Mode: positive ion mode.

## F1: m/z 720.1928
123.045 25 C7H7O2+
139.039 23 C7H7O3+
147.044 14 C9H7O2+
163.039 12 C9H7O3+
165.055 96 C9H9O3+
181.050 39 C9H9O4+
295.060 51 C17H11O5+
313.071 25 C17H13O6+
323.055 100 C18H11O6+
505.112 20 C27H21O10+
ID: [M+NH4]+ of C36H30O15; a weak lead is O=C(C=Cc1ccc(O)c2c1C(C(=O)OC(Cc1ccc(O)cc1)C(=O)O)C(c1ccc(O)c(O)c1)O2)OC(Cc1ccc(O)c(O)c1)C(=O)O or something close to it. tR 333 s.
Structure candidates for C36H30O15 [M+NH4]+, most likely first: O=C(C=Cc1ccc(O)c2c1C(C(=O)OC(Cc1ccc(O)cc1)C(=O)O)C(c1ccc(O)c(O)c1)O2)OC(Cc1ccc(O)c(O)c1)C(=O)O, p=0.32 | O=C(C=Cc1ccc(O)c2c1C(C(=O)OC(Cc1ccc(O)c(O)c1)C(=O)O)C(c1ccc(O)c(O)c1)O2)OC(Cc1ccc(O)cc1)C(=O)O (in silico), p=0.07 | other, p=0.61

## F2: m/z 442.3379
57.034 8 C3H5O+
59.050 100 C3H7O+
99.081 4 C6H11O+
101.097 3
115.076 4 C6H11O2+
117.091 71 C6H13O2+
175.133 29 C9H19O3+
233.174 7 C12H25O4+
425.309 6 C21H45O8+ (loss of NH3)
ID: [M+NH4]+ of C21H44O8, probably PPG (7), CC(O)COC(C)COC(C)COC(C)COC(C)COC(C)COC(C)CO. Likely class: Organooxygen compounds. tR 368 s.
Structure candidates for C21H44O8 [M+NH4]+, most likely first: PPG (7), CC(O)COC(C)COC(C)COC(C)COC(C)COC(C)COC(C)CO, p=0.86 | CC(O)COCC(C)OCC(C)OCC(C)OCC(C)OCC(C)OCC(C)O, p=0.03 | other, p=0.11

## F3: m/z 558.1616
153.054 45 C8H9O3+
163.039 100 C9H7O3+
167.034 9 C8H7O4+
181.049 39 C9H9O4+
191.034 8 C10H7O4+
283.060 8 C16H11O5+
336.812 11
336.848 7
343.081 81 C18H15O7+
371.076 39 C19H15O8+
ID: Likely formula C27H24O12 ([M+NH4]+, ion C27H28NO12+). tR 342 s.

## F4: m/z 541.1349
139.039 13 C7H7O3+
153.055 75 C8H9O3+
163.039 100 C9H7O3+
167.034 7 C8H7O4+
181.050 50 C9H9O4+
191.032 6
223.155 7
343.082 19 C18H15O7+
371.075 21 C19H15O8+
471.543 5
ID: Likely formula C27H24O12 ([M+H]+, ion C27H25O12+). tR 344 s.
Structure candidates for C27H24O12 [M+H]+, most likely first: O=C(O)C(Cc1ccc(O)c(O)c1)OC(=O)C1C(c2ccc(O)c(O)c2)C(C(=O)O)C1c1ccc(O)c(O)c1 (in silico), p=0.11 | O=C(O)C(Cc1ccc(O)c(O)c1)OC(=O)C1C(C(=O)O)C(c2ccc(O)c(O)c2)C1c1ccc(O)c(O)c1 (in silico), p=0.03 | other, p=0.86

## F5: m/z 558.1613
153.055 48 C8H9O3+
163.039 100 C9H7O3+
167.034 12 C8H7O4+
173.024 7
181.049 40 C9H9O4+
311.057 8
343.082 84 C18H15O7+
371.075 48 C19H15O8+
449.788 7
535.290 7
ID: Likely formula C27H24O12 ([M+NH4]+, ion C27H28NO12+). tR 345 s.

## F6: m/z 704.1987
123.044 6 C7H7O2+
147.044 5 C9H7O2+
163.039 9 C9H7O3+
165.055 36 C9H9O3+
295.061 6 C17H11O5+
297.076 3
323.055 100 C18H11O6+
336.762 6
336.799 4
341.066 15 C18H13O7+
ID: [M+NH4]+ of C36H30O14; a weak lead is O=C(C=Cc1ccc(O)c2c1C(C(=O)OC(Cc1ccc(O)cc1)C(=O)O)C(c1ccc(O)c(O)c1)O2)OC(Cc1ccc(O)cc1)C(=O)O or something close to it. Likely class: 2-arylbenzofuran flavonoids. tR 361 s.
Structure candidates for C36H30O14 [M+NH4]+, most likely first: O=C(C=Cc1ccc(O)c2c1C(C(=O)OC(Cc1ccc(O)cc1)C(=O)O)C(c1ccc(O)c(O)c1)O2)OC(Cc1ccc(O)cc1)C(=O)O, p=0.43 | other, p=0.57

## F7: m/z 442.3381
57.034 7 C3H5O+
59.050 100 C3H7O+
99.080 3
115.076 3
117.091 65 C6H13O2+
175.133 27 C9H19O3+
233.174 6 C12H25O4+
425.312 4 C21H45O8+ (loss of NH3)
ID: [M+NH4]+ of C21H44O8, probably PPG (7), CC(O)COC(C)COC(C)COC(C)COC(C)COC(C)COC(C)CO. Likely class: Organooxygen compounds. tR 367 s.
Structure candidates for C21H44O8 [M+NH4]+, most likely first: PPG (7), CC(O)COC(C)COC(C)COC(C)COC(C)COC(C)COC(C)CO, p=0.86 | CC(O)COCC(C)OCC(C)OCC(C)OCC(C)OCC(C)OCC(C)O, p=0.03 | other, p=0.11

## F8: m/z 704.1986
123.044 6 C7H7O2+
147.044 4 C9H7O2+
161.024 3
163.039 7 C9H7O3+
165.055 30 C9H9O3+
295.059 5 C17H11O5+
297.075 2
323.055 100 C18H11O6+
341.065 11 C18H13O7+
505.115 2
ID: [M+NH4]+ of C36H30O14; a weak lead is O=C(C=Cc1ccc(O)c2c1C(C(=O)OC(Cc1ccc(O)cc1)C(=O)O)C(c1ccc(O)c(O)c1)O2)OC(Cc1ccc(O)cc1)C(=O)O or something close to it. Likely class: 2-arylbenzofuran flavonoids. tR 362 s.
Structure candidates for C36H30O14 [M+NH4]+, most likely first: O=C(C=Cc1ccc(O)c2c1C(C(=O)OC(Cc1ccc(O)cc1)C(=O)O)C(c1ccc(O)c(O)c1)O2)OC(Cc1ccc(O)cc1)C(=O)O, p=0.43 | other, p=0.57

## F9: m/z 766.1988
135.044 20 C8H7O2+
139.039 37 C7H7O3+
153.055 13 C8H9O3+
173.023 12
181.050 91 C9H9O4+
195.002 9
210.052 11 C10H10O5+•
321.040 98
339.050 27 C18H11O7+
519.093 100 C27H19O11+
ID: Ion formula probably C37H36NO17+. tR 352 s.

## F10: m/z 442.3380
57.034 6 C3H5O+
59.050 100 C3H7O+
99.081 3
101.097 4
115.076 5 C6H11O2+
117.091 65 C6H13O2+
175.133 24 C9H19O3+
233.175 8 C12H25O4+
425.312 5 C21H45O8+ (loss of NH3)
ID: [M+NH4]+ of C21H44O8, probably PPG (7), CC(O)COC(C)COC(C)COC(C)COC(C)COC(C)COC(C)CO. Likely class: Organooxygen compounds. tR 372 s.
Structure candidates for C21H44O8 [M+NH4]+, most likely first: PPG (7), CC(O)COC(C)COC(C)COC(C)COC(C)COC(C)COC(C)CO, p=0.86 | CC(O)COCC(C)OCC(C)OCC(C)OCC(C)OCC(C)OCC(C)O, p=0.03 | other, p=0.11

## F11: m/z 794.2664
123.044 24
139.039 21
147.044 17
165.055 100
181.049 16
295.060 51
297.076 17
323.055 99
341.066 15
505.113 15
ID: By mass alone: 139.039 C7H7O3+, 123.044 C7H7O2+. tR 359 s.

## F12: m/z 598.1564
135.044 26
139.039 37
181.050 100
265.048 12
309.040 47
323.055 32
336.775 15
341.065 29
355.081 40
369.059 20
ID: Candidate ion formulas, none certain: C29H28NO13+ 0.61. Assuming C29H28NO13+: peaks explained: 369.059 C19H13O8+, 355.081 C19H15O7+, 341.065 C18H13O7+, 323.055 C18H11O6+, 309.040 C17H9O6+, 181.050 C9H9O4+, 139.039 C7H7O3+, 135.044 C8H7O2+. tR 363 s.

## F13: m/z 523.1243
78.047 4
153.055 84 C8H9O3+
163.039 7 C9H7O3+
191.034 22 C10H7O4+
209.044 9 C10H9O5+
371.076 100 C19H15O8+
435.836 6
467.471 5
ID: Likely formula C27H22O11 ([M+H]+, ion C27H23O11+). tR 373 s.

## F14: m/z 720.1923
123.045 12 C7H7O2+
135.044 11 C8H7O2+
139.039 24 C7H7O3+
165.055 60 C9H9O3+
181.049 55 C9H9O4+
295.060 61 C17H11O5+
313.070 21 C17H13O6+
323.055 100 C18H11O6+
505.112 17 C27H21O10+
521.107 14 C27H21O11+
ID: [M+NH4]+ of C36H30O15; a weak lead is O=C(C=Cc1ccc(O)c2c1C(C(=O)OC(Cc1ccc(O)cc1)C(=O)O)C(c1ccc(O)c(O)c1)O2)OC(Cc1ccc(O)c(O)c1)C(=O)O or something close to it. Likely class: 2-arylbenzofuran flavonoids. tR 331 s.
Structure candidates for C36H30O15 [M+NH4]+, most likely first: O=C(C=Cc1ccc(O)c2c1C(C(=O)OC(Cc1ccc(O)cc1)C(=O)O)C(c1ccc(O)c(O)c1)O2)OC(Cc1ccc(O)c(O)c1)C(=O)O, p=0.32 | O=C(C=Cc1ccc(O)c2c1C(C(=O)OC(Cc1ccc(O)c(O)c1)C(=O)O)C(c1ccc(O)c(O)c1)O2)OC(Cc1ccc(O)cc1)C(=O)O (in silico), p=0.07 | other, p=0.61

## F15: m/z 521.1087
123.044 80 C7H7O2+
139.039 15 C7H7O3+
147.044 21 C9H7O2+
163.039 100 C9H7O3+
165.055 59 C9H9O3+
181.050 11 C9H9O4+
295.061 11 C17H11O5+
323.056 18 C18H11O6+
336.876 14
339.049 31 C18H11O7+
ID: Ion formula probably C27H21O11+. tR 367 s.

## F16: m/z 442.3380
57.034 8 C3H5O+
59.050 100 C3H7O+
99.081 3
101.097 3
115.076 4 C6H11O2+
117.091 67 C6H13O2+
175.133 24 C9H19O3+
233.175 8 C12H25O4+
251.186 3
425.310 5 C21H45O8+ (loss of NH3)
ID: [M+NH4]+ of C21H44O8, probably PPG (7), CC(O)COC(C)COC(C)COC(C)COC(C)COC(C)COC(C)CO. Likely class: Organooxygen compounds. tR 370 s.
Structure candidates for C21H44O8 [M+NH4]+, most likely first: PPG (7), CC(O)COC(C)COC(C)COC(C)COC(C)COC(C)COC(C)CO, p=0.86 | CC(O)COCC(C)OCC(C)OCC(C)OCC(C)OCC(C)OCC(C)O, p=0.03 | other, p=0.11

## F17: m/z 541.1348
135.044 10 C8H7O2+
153.055 70 C8H9O3+
163.039 100 C9H7O3+
181.049 39 C9H9O4+
233.069 7
284.992 7
306.349 7
343.082 30 C18H15O7+
371.076 15 C19H15O8+
ID: Likely formula C27H24O12 ([M+H]+, ion C27H25O12+). tR 345 s.
Structure candidates for C27H24O12 [M+H]+, most likely first: O=C(O)C(Cc1ccc(O)c(O)c1)OC(=O)C1C(c2ccc(O)c(O)c2)C(C(=O)O)C1c1ccc(O)c(O)c1 (in silico), p=0.11 | O=C(O)C(Cc1ccc(O)c(O)c1)OC(=O)C1C(C(=O)O)C(c2ccc(O)c(O)c2)C1c1ccc(O)c(O)c1 (in silico), p=0.03 | other, p=0.86

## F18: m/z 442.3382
57.034 7 C3H5O+
59.050 100 C3H7O+
99.081 3
101.097 2
115.076 6 C6H11O2+
117.091 58 C6H13O2+
175.133 20 C9H19O3+
233.175 6 C12H25O4+
251.184 2
425.310 4 C21H45O8+ (loss of NH3)
ID: [M+NH4]+ of C21H44O8, probably PPG (7), CC(O)COC(C)COC(C)COC(C)COC(C)COC(C)COC(C)CO. Likely class: Organooxygen compounds. tR 373 s.
Structure candidates for C21H44O8 [M+NH4]+, most likely first: PPG (7), CC(O)COC(C)COC(C)COC(C)COC(C)COC(C)COC(C)CO, p=0.86 | CC(O)COCC(C)OCC(C)OCC(C)OCC(C)OCC(C)OCC(C)O, p=0.03 | other, p=0.11

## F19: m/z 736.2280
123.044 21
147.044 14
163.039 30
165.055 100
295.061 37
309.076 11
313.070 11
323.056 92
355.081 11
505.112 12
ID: Candidate ion formulas, none certain: C30H42NO20+ 0.55. Top candidate: [M+NH4]+ of C30H38O20. Assuming C30H42NO20+: fragments: 355.081 C19H15O7+, 323.056 C18H11O6+, 313.070 C17H13O6+, 309.076 C18H13O5+, 295.061 C17H11O5+, 165.055 C9H9O3+, 163.039 C9H7O3+, 147.044 C9H7O2+, 123.044 C7H7O2+. tR 338 s.

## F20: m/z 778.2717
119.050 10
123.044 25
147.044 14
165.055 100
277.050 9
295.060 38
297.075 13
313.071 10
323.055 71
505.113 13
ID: By mass alone: 123.044 C7H7O2+. tR 373 s.

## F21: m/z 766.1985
135.044 19 C8H7O2+
139.039 32 C7H7O3+
153.055 13 C8H9O3+
163.040 10 C9H7O3+
181.050 89 C9H9O4+
193.050 9 C10H9O4+
295.062 11 C17H11O5+
321.039 87
339.050 28 C18H11O7+
519.092 100 C27H19O11+
ID: Ion formula probably C37H36NO17+. tR 352 s.

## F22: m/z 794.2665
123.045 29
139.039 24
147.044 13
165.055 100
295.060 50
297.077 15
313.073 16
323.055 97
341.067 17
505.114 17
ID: By mass alone: 139.039 C7H7O3+, 123.045 C7H7O2+. tR 361 s.

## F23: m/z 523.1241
153.055 100 C8H9O3+
163.039 7 C9H7O3+
191.034 21 C10H7O4+
195.069 4
209.044 13 C10H9O5+
225.167 5
311.057 4 C17H11O6+
336.853 8
336.890 10
371.076 92 C19H15O8+
ID: Likely formula C27H22O11 ([M+H]+, ion C27H23O11+). tR 372 s.

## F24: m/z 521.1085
119.049 12 C8H7O+
123.044 68 C7H7O2+
139.039 11 C7H7O3+
147.045 24 C9H7O2+
163.039 100 C9H7O3+
165.055 61 C9H9O3+
181.050 18 C9H9O4+
323.055 16 C18H11O6+
336.858 11
339.050 35 C18H11O7+
ID: Ion formula probably C27H21O11+. tR 368 s.

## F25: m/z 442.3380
57.034 7 C3H5O+
59.050 100 C3H7O+
99.081 2
101.097 3
115.076 4
117.091 62 C6H13O2+
175.133 22 C9H19O3+
233.175 7 C12H25O4+
251.186 3
425.310 5 C21H45O8+ (loss of NH3)
ID: [M+NH4]+ of C21H44O8, probably PPG (7), CC(O)COC(C)COC(C)COC(C)COC(C)COC(C)COC(C)CO. Likely class: Organooxygen compounds. tR 368 s.
Structure candidates for C21H44O8 [M+NH4]+, most likely first: PPG (7), CC(O)COC(C)COC(C)COC(C)COC(C)COC(C)COC(C)CO, p=0.86 | CC(O)COCC(C)OCC(C)OCC(C)OCC(C)OCC(C)OCC(C)O, p=0.03 | other, p=0.11

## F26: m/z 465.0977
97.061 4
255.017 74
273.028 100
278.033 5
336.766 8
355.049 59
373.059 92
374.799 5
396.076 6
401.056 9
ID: Candidate ion formulas, none certain: C20H21N2O9S+ 0.13. tR 329 s.

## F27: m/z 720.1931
123.045 5 C7H7O2+
147.045 4 C9H7O2+
161.024 4 C9H5O3+
163.039 10 C9H7O3+
165.055 31 C9H9O3+
181.050 4
295.059 8 C17H11O5+
297.076 4
323.055 100 C18H11O6+
341.067 14 C18H13O7+
ID: [M+NH4]+ of C36H30O15; a weak lead is O=C(C=Cc1ccc(O)c2c1C(C(=O)OC(Cc1ccc(O)cc1)C(=O)O)C(c1ccc(O)c(O)c1)O2)OC(Cc1ccc(O)c(O)c1)C(=O)O or something close to it. Likely class: 2-arylbenzofuran flavonoids. tR 346 s.
Structure candidates for C36H30O15 [M+NH4]+, most likely first: O=C(C=Cc1ccc(O)c2c1C(C(=O)OC(Cc1ccc(O)cc1)C(=O)O)C(c1ccc(O)c(O)c1)O2)OC(Cc1ccc(O)c(O)c1)C(=O)O, p=0.32 | O=C(C=Cc1ccc(O)c2c1C(C(=O)OC(Cc1ccc(O)c(O)c1)C(=O)O)C(c1ccc(O)c(O)c1)O2)OC(Cc1ccc(O)cc1)C(=O)O (in silico), p=0.07 | other, p=0.61

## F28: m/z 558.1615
153.055 44 C8H9O3+
163.039 100 C9H7O3+
173.024 6
181.049 42 C9H9O4+
283.061 7 C16H11O5+
336.795 12
336.830 5
343.082 83 C18H15O7+
371.076 36 C19H15O8+
477.034 5
ID: Likely formula C27H24O12 ([M+NH4]+, ion C27H28NO12+). tR 343 s.

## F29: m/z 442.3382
57.034 9 C3H5O+
59.050 100 C3H7O+
99.081 3
115.076 5 C6H11O2+
117.091 60 C6H13O2+
175.133 22 C9H19O3+
233.175 7 C12H25O4+
336.812 2
425.311 4
ID: [M+NH4]+ of C21H44O8, probably PPG (7), CC(O)COC(C)COC(C)COC(C)COC(C)COC(C)COC(C)CO. Likely class: Organooxygen compounds. tR 372 s.
Structure candidates for C21H44O8 [M+NH4]+, most likely first: PPG (7), CC(O)COC(C)COC(C)COC(C)COC(C)COC(C)COC(C)CO, p=0.86 | CC(O)COCC(C)OCC(C)OCC(C)OCC(C)OCC(C)OCC(C)O, p=0.03 | other, p=0.11

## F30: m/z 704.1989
61.887 5
72.949 6
138.182 6
163.039 12 C9H7O3+
165.055 32 C9H9O3+
252.873 5
295.062 8
323.055 100 C18H11O6+
341.066 12 C18H13O7+
553.121 7
ID: [M+NH4]+ of C36H30O14; a weak lead is O=C(C=Cc1ccc(O)c2c1C(C(=O)OC(Cc1ccc(O)cc1)C(=O)O)C(c1ccc(O)c(O)c1)O2)OC(Cc1ccc(O)cc1)C(=O)O or something close to it. Likely class: 2-arylbenzofuran flavonoids. tR 363 s.
Structure candidates for C36H30O14 [M+NH4]+, most likely first: O=C(C=Cc1ccc(O)c2c1C(C(=O)OC(Cc1ccc(O)cc1)C(=O)O)C(c1ccc(O)c(O)c1)O2)OC(Cc1ccc(O)cc1)C(=O)O, p=0.43 | other, p=0.57

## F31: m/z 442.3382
57.034 8 C3H5O+
59.050 100 C3H7O+
99.081 3
101.097 3
115.076 5 C6H11O2+
117.091 66 C6H13O2+
175.133 25 C9H19O3+
233.175 7 C12H25O4+
425.310 6 C21H45O8+ (loss of NH3)
ID: [M+NH4]+ of C21H44O8, probably PPG (7), CC(O)COC(C)COC(C)COC(C)COC(C)COC(C)COC(C)CO. Likely class: Organooxygen compounds. tR 371 s.
Structure candidates for C21H44O8 [M+NH4]+, most likely first: PPG (7), CC(O)COC(C)COC(C)COC(C)COC(C)COC(C)COC(C)CO, p=0.86 | CC(O)COCC(C)OCC(C)OCC(C)OCC(C)OCC(C)OCC(C)O, p=0.03 | other, p=0.11

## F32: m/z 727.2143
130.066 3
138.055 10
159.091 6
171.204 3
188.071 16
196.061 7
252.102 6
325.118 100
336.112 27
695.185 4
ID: By mass alone: 159.091 C10H11N2+, 138.055 C7H8NO2+. Candidate ion formulas, none certain: C38H35N2O13+ 0.11. tR 349 s.

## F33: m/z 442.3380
57.034 8 C3H5O+
59.050 100 C3H7O+
99.081 3
101.097 3
115.076 3
117.091 62 C6H13O2+
175.133 23 C9H19O3+
233.175 6 C12H25O4+
251.186 2
425.310 5 C21H45O8+ (loss of NH3)
ID: [M+NH4]+ of C21H44O8, probably PPG (7), CC(O)COC(C)COC(C)COC(C)COC(C)COC(C)COC(C)CO. Likely class: Organooxygen compounds. tR 369 s.
Structure candidates for C21H44O8 [M+NH4]+, most likely first: PPG (7), CC(O)COC(C)COC(C)COC(C)COC(C)COC(C)COC(C)CO, p=0.86 | CC(O)COCC(C)OCC(C)OCC(C)OCC(C)OCC(C)OCC(C)O, p=0.03 | other, p=0.11

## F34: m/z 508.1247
163.039 71 C9H7O3+
248.035 5
284.092 13
286.069 12
300.087 100
310.070 32 C15H13NNaO5+
328.081 23 C15H15NNaO6+
336.876 11
346.092 92
508.123 28 C21H27NNaO10S+ (precursor)
ID: Ion formula probably C21H27NNaO10S+. tR 371 s.

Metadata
Organism or sample type: Zamioculcas zamiifolia
MS platform: Orbitrap Fusion
Setting: botanical garden, adult live plants
Material: leaf
Project: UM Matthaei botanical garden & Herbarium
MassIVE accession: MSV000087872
